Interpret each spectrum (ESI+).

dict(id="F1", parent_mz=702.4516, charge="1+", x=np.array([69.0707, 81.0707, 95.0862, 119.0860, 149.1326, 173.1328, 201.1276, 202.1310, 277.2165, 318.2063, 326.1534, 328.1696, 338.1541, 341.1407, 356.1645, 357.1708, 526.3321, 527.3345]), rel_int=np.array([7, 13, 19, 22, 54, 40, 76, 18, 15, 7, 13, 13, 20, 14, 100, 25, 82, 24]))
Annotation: Low-mass fragments fit 149.1326 C11H17+, 119.0860 C9H11+, 95.0862 C7H11+, 81.0707 C6H9+, 69.0707 C5H9+. No formula scored well. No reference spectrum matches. Retention 56.5 min.

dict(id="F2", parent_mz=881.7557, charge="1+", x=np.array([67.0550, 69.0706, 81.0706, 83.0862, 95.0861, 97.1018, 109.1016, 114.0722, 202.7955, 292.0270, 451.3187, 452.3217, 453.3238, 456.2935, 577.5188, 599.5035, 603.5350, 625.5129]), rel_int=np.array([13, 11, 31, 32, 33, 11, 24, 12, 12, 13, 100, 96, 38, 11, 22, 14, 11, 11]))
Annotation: Low-mass fragments fit 109.1016 C8H13+, 97.1018 C7H13+, 95.0861 C7H11+, 83.0862 C6H11+, 81.0706 C6H9+, 69.0706 C5H9+, 67.0550 C5H7+. No formula scored well. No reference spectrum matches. Retention 56.3 min.

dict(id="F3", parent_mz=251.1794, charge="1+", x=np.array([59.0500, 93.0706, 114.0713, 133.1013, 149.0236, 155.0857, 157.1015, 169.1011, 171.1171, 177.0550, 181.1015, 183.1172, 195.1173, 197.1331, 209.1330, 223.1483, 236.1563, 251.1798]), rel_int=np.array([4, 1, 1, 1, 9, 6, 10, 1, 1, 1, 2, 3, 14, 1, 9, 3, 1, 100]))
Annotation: Low-mass fragments fit 171.1171 C13H15+, 157.1015 C12H13+, 155.0857 C12H11+, 133.1013 C10H13+, 93.0706 C7H9+, 59.0500 C3H7O+. No formula scored well. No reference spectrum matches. Retention 56.3 min.

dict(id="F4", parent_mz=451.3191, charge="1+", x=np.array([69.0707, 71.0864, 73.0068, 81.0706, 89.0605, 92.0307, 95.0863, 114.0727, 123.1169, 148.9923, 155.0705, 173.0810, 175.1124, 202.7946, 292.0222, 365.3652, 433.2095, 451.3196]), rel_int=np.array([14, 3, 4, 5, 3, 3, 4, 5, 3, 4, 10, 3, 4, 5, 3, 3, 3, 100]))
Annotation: Low-mass fragments fit 123.1169 C9H15+, 95.0863 C7H11+, 89.0605 C4H9O2+, 81.0706 C6H9+, 71.0864 C5H11+, 69.0707 C5H9+. No formula scored well. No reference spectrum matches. Retention 56.3 min.

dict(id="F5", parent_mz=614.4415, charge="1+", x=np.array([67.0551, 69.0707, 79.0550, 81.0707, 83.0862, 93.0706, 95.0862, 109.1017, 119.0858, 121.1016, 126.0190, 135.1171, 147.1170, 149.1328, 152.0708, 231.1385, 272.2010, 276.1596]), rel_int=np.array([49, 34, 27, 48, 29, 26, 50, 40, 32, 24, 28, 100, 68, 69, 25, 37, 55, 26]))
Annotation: Low-mass fragments fit 149.1328 C11H17+, 147.1170 C11H15+, 126.0190 C5H4NO3+, 121.1016 C9H13+, 119.0858 C9H11+, 109.1017 C8H13+, 95.0862 C7H11+, 93.0706 C7H9+, 83.0862 C6H11+, 81.0707 C6H9+, 79.0550 C6H7+, 69.0707 C5H9+, 67.0551 C5H7+. No formula scored well. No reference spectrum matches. Retention 55.5 min.

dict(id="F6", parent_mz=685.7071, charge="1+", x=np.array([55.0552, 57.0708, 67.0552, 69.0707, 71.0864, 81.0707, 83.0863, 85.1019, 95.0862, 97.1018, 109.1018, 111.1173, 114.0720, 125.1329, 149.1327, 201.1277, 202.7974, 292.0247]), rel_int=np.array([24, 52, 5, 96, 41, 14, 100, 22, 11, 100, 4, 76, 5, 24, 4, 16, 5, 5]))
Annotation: Low-mass fragments fit 125.1329 C9H17+, 111.1173 C8H15+, 97.1018 C7H13+, 95.0862 C7H11+, 85.1019 C6H13+, 83.0863 C6H11+, 81.0707 C6H9+, 71.0864 C5H11+, 69.0707 C5H9+, 57.0708 C4H9+, 55.0552 C4H7+. No formula scored well. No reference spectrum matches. Retention 55.2 min.

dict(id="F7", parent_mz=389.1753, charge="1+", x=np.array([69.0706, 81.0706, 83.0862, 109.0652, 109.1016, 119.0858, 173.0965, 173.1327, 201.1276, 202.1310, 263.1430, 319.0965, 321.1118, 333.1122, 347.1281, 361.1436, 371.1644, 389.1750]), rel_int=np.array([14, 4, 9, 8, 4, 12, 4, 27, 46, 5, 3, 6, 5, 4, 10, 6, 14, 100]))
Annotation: Low-mass fragments fit 119.0858 C9H11+, 109.1016 C8H13+, 109.0652 C7H9O+, 83.0862 C6H11+, 81.0706 C6H9+, 69.0706 C5H9+. No formula scored well. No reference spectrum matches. Retention 55.3 min.

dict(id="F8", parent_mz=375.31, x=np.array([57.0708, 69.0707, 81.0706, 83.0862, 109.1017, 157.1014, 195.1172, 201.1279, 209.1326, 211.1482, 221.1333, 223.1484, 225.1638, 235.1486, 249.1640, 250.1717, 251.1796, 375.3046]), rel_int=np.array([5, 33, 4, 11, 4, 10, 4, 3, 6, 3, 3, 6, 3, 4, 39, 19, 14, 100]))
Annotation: Low-mass fragments fit 157.1014 C12H13+, 109.1017 C8H13+, 83.0862 C6H11+, 81.0706 C6H9+, 69.0707 C5H9+, 57.0708 C4H9+. No formula scored well. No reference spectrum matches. Retention 56.4 min.

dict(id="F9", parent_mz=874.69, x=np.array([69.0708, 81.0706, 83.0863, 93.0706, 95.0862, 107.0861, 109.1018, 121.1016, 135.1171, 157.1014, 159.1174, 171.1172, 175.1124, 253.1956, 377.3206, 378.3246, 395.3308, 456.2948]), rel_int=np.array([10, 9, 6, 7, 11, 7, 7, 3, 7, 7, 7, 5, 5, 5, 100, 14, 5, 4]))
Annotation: Low-mass fragments fit 159.1174 C12H15+, 157.1014 C12H13+, 109.1018 C8H13+, 107.0861 C8H11+, 95.0862 C7H11+, 93.0706 C7H9+, 83.0863 C6H11+, 81.0706 C6H9+, 69.0708 C5H9+. No formula scored well. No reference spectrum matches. Retention 56.5 min.

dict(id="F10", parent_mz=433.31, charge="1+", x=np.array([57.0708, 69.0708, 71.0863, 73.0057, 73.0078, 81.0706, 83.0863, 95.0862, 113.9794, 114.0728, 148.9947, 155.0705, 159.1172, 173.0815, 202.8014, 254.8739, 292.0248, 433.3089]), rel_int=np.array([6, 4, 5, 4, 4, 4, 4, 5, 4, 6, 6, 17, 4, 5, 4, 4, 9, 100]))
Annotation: Low-mass fragments fit 159.1172 C12H15+, 95.0862 C7H11+, 83.0863 C6H11+, 81.0706 C6H9+, 71.0863 C5H11+, 69.0708 C5H9+, 57.0708 C4H9+. No formula scored well. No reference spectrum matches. Retention 56.2 min.

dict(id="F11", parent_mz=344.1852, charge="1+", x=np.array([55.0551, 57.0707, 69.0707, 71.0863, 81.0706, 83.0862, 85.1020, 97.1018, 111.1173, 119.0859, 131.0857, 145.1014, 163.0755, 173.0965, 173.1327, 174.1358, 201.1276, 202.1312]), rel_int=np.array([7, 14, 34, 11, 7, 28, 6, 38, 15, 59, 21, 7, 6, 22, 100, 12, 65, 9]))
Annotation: Low-mass fragments fit 145.1014 C11H13+, 131.0857 C10H11+, 119.0859 C9H11+, 111.1173 C8H15+, 97.1018 C7H13+, 85.1020 C6H13+, 83.0862 C6H11+, 81.0706 C6H9+, 71.0863 C5H11+, 69.0707 C5H9+, 57.0707 C4H9+, 55.0551 C4H7+. No formula scored well. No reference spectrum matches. Retention 55.6 min.

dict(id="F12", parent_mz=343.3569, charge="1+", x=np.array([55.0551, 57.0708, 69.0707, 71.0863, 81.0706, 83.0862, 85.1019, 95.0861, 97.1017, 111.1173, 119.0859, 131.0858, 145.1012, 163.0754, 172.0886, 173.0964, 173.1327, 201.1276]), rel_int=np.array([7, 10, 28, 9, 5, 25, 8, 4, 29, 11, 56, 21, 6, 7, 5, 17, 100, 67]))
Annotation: Low-mass fragments fit 131.0858 C10H11+, 119.0859 C9H11+, 111.1173 C8H15+, 97.1017 C7H13+, 85.1019 C6H13+, 83.0862 C6H11+, 81.0706 C6H9+, 71.0863 C5H11+, 69.0707 C5H9+, 57.0708 C4H9+, 55.0551 C4H7+. No formula scored well. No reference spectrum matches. Retention 55.7 min.

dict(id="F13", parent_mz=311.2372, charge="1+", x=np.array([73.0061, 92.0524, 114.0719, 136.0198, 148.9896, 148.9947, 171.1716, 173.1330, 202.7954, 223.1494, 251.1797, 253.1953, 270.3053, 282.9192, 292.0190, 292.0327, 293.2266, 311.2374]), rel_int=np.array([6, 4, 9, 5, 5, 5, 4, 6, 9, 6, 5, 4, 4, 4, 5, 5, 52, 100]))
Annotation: No formula scored well. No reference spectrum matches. Retention 56.0 min.

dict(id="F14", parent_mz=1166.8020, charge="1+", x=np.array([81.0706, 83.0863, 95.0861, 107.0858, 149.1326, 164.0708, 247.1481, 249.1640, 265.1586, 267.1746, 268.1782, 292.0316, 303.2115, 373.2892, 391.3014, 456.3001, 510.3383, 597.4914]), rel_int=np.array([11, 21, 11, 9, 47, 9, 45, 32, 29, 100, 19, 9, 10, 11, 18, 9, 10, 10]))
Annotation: Low-mass fragments fit 149.1326 C11H17+, 107.0858 C8H11+, 95.0861 C7H11+, 83.0863 C6H11+, 81.0706 C6H9+. No formula scored well. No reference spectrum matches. Retention 56.0 min.

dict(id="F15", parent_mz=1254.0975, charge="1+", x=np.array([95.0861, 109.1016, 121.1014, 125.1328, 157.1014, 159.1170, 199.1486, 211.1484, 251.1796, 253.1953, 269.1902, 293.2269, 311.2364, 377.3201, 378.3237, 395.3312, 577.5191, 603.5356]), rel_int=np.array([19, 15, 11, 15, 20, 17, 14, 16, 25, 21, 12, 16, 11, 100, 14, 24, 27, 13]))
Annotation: Low-mass fragments fit 159.1170 C12H15+, 157.1014 C12H13+, 125.1328 C9H17+, 121.1014 C9H13+, 109.1016 C8H13+, 95.0861 C7H11+. No formula scored well. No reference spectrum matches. Retention 56.3 min.

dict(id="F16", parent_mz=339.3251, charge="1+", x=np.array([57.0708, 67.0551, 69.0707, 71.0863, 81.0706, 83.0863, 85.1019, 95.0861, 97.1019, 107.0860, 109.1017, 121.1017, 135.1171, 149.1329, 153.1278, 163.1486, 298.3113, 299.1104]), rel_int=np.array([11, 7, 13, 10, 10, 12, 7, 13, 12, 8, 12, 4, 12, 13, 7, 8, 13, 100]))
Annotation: Low-mass fragments fit 109.1017 C8H13+, 107.0860 C8H11+, 97.1019 C7H13+, 95.0861 C7H11+, 85.1019 C6H13+, 83.0863 C6H11+, 81.0706 C6H9+, 71.0863 C5H11+, 69.0707 C5H9+, 67.0551 C5H7+, 57.0708 C4H9+. No formula scored well. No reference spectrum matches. Retention 55.5 min.

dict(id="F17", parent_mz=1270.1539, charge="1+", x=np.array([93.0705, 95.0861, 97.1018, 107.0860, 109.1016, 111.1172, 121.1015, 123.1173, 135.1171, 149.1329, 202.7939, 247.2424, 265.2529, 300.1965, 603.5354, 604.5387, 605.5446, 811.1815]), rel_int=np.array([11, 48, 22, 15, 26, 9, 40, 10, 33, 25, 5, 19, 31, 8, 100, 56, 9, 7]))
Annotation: Low-mass fragments fit 149.1329 C11H17+, 123.1173 C9H15+, 121.1015 C9H13+, 111.1172 C8H15+, 109.1016 C8H13+, 107.0860 C8H11+, 97.1018 C7H13+, 95.0861 C7H11+, 93.0705 C7H9+. No formula scored well. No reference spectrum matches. Retention 56.4 min.

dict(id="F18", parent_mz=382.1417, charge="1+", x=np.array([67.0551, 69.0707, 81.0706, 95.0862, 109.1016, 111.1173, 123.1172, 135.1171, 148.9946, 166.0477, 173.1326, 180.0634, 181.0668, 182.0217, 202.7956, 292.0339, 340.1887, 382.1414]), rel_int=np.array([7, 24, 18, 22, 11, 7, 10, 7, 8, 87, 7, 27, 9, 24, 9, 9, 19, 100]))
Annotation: Low-mass fragments fit 123.1172 C9H15+, 111.1173 C8H15+, 109.1016 C8H13+, 95.0862 C7H11+, 81.0706 C6H9+, 69.0707 C5H9+, 67.0551 C5H7+. No formula scored well. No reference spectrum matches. Retention 55.5 min.

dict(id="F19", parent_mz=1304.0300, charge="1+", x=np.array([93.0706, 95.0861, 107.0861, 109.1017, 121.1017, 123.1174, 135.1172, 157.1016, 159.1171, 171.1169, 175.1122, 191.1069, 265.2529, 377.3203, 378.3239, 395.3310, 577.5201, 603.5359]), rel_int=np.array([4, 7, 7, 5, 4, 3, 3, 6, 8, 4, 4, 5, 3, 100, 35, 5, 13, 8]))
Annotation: Low-mass fragments fit 159.1171 C12H15+, 157.1016 C12H13+, 109.1017 C8H13+, 107.0861 C8H11+, 95.0861 C7H11+. No formula scored well. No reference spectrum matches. Retention 55.9 min.

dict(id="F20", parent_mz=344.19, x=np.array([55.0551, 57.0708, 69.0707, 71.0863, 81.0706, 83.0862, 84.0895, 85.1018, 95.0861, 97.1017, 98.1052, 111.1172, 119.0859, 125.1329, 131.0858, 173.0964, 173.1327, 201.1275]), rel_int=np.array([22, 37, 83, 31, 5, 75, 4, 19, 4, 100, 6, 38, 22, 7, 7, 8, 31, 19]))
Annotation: Low-mass fragments fit 131.0858 C10H11+, 125.1329 C9H17+, 119.0859 C9H11+, 111.1172 C8H15+, 97.1017 C7H13+, 85.1018 C6H13+, 83.0862 C6H11+, 81.0706 C6H9+, 71.0863 C5H11+, 69.0707 C5H9+, 57.0708 C4H9+, 55.0551 C4H7+. No formula scored well. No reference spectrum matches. Retention 55.1 min.

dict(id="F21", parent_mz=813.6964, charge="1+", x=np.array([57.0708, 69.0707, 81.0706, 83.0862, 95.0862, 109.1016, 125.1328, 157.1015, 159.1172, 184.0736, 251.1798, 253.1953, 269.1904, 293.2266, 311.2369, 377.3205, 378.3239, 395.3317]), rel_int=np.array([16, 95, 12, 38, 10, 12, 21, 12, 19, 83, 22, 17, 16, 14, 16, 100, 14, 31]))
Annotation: Low-mass fragments fit 159.1172 C12H15+, 157.1015 C12H13+, 125.1328 C9H17+, 109.1016 C8H13+, 95.0862 C7H11+, 83.0862 C6H11+, 81.0706 C6H9+, 69.0707 C5H9+, 57.0708 C4H9+. No formula scored well. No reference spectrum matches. Retention 56.4 min.

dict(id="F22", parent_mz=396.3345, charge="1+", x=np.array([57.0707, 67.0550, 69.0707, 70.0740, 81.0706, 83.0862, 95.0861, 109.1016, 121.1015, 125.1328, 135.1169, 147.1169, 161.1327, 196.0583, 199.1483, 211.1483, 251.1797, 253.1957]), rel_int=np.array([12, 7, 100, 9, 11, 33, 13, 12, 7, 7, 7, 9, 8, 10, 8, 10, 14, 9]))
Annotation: Low-mass fragments fit 161.1327 C12H17+, 147.1169 C11H15+, 125.1328 C9H17+, 121.1015 C9H13+, 109.1016 C8H13+, 95.0861 C7H11+, 83.0862 C6H11+, 81.0706 C6H9+, 69.0707 C5H9+, 67.0550 C5H7+, 57.0707 C4H9+. No formula scored well. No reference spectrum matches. Retention 55.6 min.

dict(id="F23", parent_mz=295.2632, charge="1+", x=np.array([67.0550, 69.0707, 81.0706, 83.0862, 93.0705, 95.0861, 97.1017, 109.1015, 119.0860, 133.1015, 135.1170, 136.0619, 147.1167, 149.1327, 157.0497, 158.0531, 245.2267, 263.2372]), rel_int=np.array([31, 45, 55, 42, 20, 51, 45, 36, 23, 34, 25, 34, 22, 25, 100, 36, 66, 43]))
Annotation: Low-mass fragments fit 149.1327 C11H17+, 109.1015 C8H13+, 97.1017 C7H13+, 95.0861 C7H11+, 93.0705 C7H9+, 83.0862 C6H11+, 81.0706 C6H9+, 69.0707 C5H9+, 67.0550 C5H7+. No formula scored well. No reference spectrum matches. Retention 55.6 min.

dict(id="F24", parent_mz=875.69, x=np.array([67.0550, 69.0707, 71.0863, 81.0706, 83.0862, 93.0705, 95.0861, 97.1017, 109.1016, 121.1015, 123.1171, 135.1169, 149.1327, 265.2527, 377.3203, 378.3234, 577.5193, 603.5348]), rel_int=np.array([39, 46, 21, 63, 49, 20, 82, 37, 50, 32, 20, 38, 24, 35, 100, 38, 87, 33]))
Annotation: Low-mass fragments fit 149.1327 C11H17+, 123.1171 C9H15+, 121.1015 C9H13+, 109.1016 C8H13+, 97.1017 C7H13+, 95.0861 C7H11+, 93.0705 C7H9+, 83.0862 C6H11+, 81.0706 C6H9+, 71.0863 C5H11+, 69.0707 C5H9+, 67.0550 C5H7+. No formula scored well. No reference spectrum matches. Retention 56.5 min.

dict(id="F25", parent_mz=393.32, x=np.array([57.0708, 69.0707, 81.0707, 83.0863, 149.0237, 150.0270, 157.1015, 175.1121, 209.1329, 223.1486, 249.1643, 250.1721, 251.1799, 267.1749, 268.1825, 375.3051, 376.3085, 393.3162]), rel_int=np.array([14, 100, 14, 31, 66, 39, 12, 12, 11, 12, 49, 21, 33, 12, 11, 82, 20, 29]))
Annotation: Low-mass fragments fit 157.1015 C12H13+, 83.0863 C6H11+, 81.0707 C6H9+, 69.0707 C5H9+, 57.0708 C4H9+. No formula scored well. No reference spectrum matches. Retention 56.5 min.

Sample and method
Organism or sample type: Aspergillus aculeatus
Mass spectrometer: Q Exactive
Study design: Fungal artificial chromosome mass spectrometry (FAC-MS) study in which Aspergillus species extracts are used to detect metabolites from heterologously expressed biosynthetic gene clusters. Runs cover A. aculeatus, A. terreus and A. wentii, four each.
Dataset: FAC-MS A terreus
MassIVE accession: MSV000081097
